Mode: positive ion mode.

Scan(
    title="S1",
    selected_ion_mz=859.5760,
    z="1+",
    peaks={74.060: (726, "C3H8NO+"), 90.055: (275, "C3H8NO2+"), 101.071: (88, "C4H9N2O+"), 129.066: (45, "C5H9N2O2+"), 147.077: (999, "C5H11N2O3+"), 256.227: (261, "C15H30NO2+"), 266.212: (224, "C16H28NO2+"), 284.222: (413, "C16H30NO3+"), 323.232: 83, 368.255: (51, "C19H34N3O4+"), 412.281: (75, "C21H38N3O5+")}
)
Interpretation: C42H79N6O12+; most likely C21H39N3O6 as [2M+H]+. No structure assigned. Another ion of the same compound would help confirm this. Estimated probability 0.82. RT = 10.9 min

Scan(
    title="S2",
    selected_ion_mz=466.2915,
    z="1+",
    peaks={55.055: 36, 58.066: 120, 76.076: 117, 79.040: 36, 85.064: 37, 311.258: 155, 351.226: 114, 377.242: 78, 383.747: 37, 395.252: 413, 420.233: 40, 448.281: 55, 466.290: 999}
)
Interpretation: Losses from the precursor: H2O to 448.281. Low-mass fragments fit 79.040 C2H7O3+, 76.076 C3H10NO+, 58.066 C3H8N+, 55.055 C4H7+. RT = 11.3 min

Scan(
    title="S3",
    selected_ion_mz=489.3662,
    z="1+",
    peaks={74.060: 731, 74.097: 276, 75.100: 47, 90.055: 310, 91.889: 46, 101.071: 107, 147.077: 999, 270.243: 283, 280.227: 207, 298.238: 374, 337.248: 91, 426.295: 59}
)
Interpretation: Low-mass fragments fit 147.077 C5H11N2O3+, 101.071 C4H9N2O+, 90.055 C3H8NO2+, 74.097 C4H12N+, 74.060 C3H8NO+. Candidate ion formulas, none certain: C24H49N4O6+ (score 0.08, explains 77%). RT = 11.3 min

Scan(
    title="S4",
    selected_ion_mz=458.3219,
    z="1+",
    peaks={56.050: (53, "C3H6N+"), 74.060: (999, "C3H8NO+"), 90.055: (321, "C3H8NO2+"), 101.071: (66, "C4H9N2O+"), 119.086: (41, "C9H11+"), 129.066: (44, "C5H9N2O2+"), 147.077: (660, "C5H11N2O3+"), 284.258: (195, "C17H34NO2+"), 294.243: (208, "C18H32NO2+"), 307.238: (43, "C18H31N2O2+"), 312.253: (115, "C18H34NO3+"), 351.265: (54, "C20H35N2O3+")}
)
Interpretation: Best ion formula, uncertain: C23H44N3O6+. Estimated probability 0.80. RT = 11.6 min

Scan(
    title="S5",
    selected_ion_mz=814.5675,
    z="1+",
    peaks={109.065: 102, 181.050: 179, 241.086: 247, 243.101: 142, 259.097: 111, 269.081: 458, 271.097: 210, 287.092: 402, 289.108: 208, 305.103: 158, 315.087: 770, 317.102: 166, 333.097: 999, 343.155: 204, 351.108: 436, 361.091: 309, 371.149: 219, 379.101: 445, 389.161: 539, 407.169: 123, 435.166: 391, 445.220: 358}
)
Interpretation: Low-mass fragments fit 109.065 C7H9O+. RT = 13.6 min

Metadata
Source given for the study: 818|Bacteroides thetaiotaomicron
Instrument: Q Exactive
Method: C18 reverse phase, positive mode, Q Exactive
Extract: C18 SPE, methanol-water (1:1)
Medium: PSB
Treatment: Fries extract
Time: 72 h
Title: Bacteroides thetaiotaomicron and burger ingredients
